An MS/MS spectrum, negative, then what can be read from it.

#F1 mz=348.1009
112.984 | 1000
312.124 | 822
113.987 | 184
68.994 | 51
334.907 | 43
The ion is C18H19ClNO4-. Another ion of the same compound would help confirm this. It comes off at 0.9 min. Collision energy 21.5.

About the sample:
Species: Solanum lycopersicum
Instrument: Thermo Q Exactive Plus Orbitrap
Preparation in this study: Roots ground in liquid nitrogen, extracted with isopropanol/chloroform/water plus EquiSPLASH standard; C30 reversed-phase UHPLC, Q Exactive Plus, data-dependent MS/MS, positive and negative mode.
Strain: Moneymaker
Treatment: hypoxia (48 h waterlogging)
Extract: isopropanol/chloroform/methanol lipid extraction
Material: roots
Method: C30 reversed phase, negative mode
Title: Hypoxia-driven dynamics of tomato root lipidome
